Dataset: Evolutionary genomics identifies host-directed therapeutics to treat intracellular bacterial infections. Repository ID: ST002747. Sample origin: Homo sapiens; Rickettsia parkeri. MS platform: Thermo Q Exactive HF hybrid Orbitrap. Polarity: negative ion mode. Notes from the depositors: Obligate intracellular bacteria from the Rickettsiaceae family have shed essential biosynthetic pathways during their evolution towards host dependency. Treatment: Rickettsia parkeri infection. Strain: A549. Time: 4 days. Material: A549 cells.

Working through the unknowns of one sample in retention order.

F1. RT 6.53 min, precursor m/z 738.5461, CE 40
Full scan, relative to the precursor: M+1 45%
[57.0308,51]
[59.0126,56]
[78.9577,268]
[140.0107,77]
[291.2325,704] C19H31O2-
[301.7755,171]
[305.2489,1000] C20H33O2-
[372.0115,60]
[450.3003,78]
[462.8050,67]
[464.3107,80]
[722.2169,63]
[738.5460,283] precursor
Identity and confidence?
Ion C42H77NO7P-, likely [M-H]- of C42H78NO7P; structure open. Likely class: Glycerophospholipids.

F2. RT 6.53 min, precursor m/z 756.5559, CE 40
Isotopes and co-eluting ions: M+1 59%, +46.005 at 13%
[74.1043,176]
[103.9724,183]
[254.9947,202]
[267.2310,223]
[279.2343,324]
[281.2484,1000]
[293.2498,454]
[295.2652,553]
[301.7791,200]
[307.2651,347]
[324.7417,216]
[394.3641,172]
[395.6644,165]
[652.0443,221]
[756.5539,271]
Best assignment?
Ion C42H79NO8P-, likely [M-H]- of C42H80NO8P; structure open.

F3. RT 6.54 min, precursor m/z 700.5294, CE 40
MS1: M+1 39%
[78.9578,214]
[140.0111,53] C2H7NO4P-
[196.0375,41] C5H11NO5P-
[253.2172,907] C16H29O2-
[281.2484,1000] C18H33O2-
[301.7790,143]
[700.5317,300] precursor
What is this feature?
Ion C39H75NO7P-, likely [M-H]- of C39H76NO7P; structure open. A better scan would help confirm this.

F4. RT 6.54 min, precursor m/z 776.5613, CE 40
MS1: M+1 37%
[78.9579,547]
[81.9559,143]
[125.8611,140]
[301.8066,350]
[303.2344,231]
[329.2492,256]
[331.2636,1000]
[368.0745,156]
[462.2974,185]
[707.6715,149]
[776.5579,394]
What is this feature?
Ion C45H79NO7P-, likely [M-H]- of C45H80NO7P; structure open.

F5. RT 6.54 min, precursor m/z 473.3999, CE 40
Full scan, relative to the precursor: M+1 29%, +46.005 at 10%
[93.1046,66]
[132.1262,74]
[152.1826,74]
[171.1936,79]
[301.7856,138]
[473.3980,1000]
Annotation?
Tentative composition C31H53O3-. A better scan would help confirm this.

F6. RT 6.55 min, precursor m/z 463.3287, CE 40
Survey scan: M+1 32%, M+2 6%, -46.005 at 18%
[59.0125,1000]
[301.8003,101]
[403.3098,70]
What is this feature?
Tentative composition C24H47O8-. A better scan would help confirm this.

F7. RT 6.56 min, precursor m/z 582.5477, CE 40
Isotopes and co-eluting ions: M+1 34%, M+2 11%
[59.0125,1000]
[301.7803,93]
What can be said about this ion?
Ion C36H72NO4-, likely [M+CH3COO]- of C34H69NO2; structure open.

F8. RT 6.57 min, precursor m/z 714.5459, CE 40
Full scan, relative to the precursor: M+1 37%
[78.9580,111]
[82.0635,72]
[154.9418,59]
[281.2485,1000] C18H33O2-
[301.7762,187]
[301.8188,91]
[618.2978,64]
[714.5391,145] precursor
What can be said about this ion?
Ion C40H77NO7P-, likely [M-H]- of C40H78NO7P; structure open. Likely class: Glycerophospholipids. A better scan would help confirm this.

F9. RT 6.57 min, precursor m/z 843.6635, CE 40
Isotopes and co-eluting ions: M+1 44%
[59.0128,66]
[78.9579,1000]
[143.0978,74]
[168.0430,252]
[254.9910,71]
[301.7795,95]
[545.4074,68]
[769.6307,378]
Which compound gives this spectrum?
Tentative composition C47H92N2O8P-.

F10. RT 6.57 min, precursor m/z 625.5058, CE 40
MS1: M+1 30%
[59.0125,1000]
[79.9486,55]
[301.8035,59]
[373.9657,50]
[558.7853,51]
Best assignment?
Tentative composition C37H69O7-. A better scan would help confirm this.

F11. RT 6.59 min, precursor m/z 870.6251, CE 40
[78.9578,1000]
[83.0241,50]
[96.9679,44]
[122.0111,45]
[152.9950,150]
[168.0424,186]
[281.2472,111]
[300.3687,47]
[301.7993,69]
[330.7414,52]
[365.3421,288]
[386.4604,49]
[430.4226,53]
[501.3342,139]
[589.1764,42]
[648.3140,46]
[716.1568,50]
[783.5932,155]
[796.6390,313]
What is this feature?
The ion is C48H89NO10P-. A better scan would help confirm this. The spectrum may be mixed.

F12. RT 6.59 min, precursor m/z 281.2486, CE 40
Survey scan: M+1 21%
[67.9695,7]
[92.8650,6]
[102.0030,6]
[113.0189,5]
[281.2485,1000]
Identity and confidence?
Tentative composition C18H33O2-. A better scan would help confirm this.

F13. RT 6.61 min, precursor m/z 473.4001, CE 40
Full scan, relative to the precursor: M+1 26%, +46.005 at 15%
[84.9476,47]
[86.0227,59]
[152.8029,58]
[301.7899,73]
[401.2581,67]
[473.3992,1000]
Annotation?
Tentative composition C31H53O3-. A better scan would help confirm this.

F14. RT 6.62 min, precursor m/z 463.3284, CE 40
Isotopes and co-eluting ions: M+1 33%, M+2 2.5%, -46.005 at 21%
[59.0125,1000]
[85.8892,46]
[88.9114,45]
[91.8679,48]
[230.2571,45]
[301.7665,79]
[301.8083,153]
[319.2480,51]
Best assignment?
Tentative composition C24H47O8-. A better scan would help confirm this.

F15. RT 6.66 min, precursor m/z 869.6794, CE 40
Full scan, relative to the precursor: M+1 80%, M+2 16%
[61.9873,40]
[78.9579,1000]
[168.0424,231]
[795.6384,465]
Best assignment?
The ion is C49H94N2O8P-.

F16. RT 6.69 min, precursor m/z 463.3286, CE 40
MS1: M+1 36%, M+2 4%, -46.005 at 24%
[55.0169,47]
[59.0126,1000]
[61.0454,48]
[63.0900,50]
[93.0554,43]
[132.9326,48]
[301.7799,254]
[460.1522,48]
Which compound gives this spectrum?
Tentative composition C24H47O8-. A better scan would help confirm this.

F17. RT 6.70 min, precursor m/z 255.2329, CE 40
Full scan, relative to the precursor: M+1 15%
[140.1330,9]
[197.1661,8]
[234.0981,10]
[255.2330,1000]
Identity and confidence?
Tentative composition C16H31O2-. A better scan would help confirm this.

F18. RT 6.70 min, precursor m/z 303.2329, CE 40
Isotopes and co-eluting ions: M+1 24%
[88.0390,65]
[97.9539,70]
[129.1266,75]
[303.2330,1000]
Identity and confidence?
Tentative composition C20H31O2-. A better scan would help confirm this.

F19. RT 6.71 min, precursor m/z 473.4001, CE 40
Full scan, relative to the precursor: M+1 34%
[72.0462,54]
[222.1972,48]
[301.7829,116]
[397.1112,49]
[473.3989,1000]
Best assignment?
Tentative composition C31H53O3-. A better scan would help confirm this.
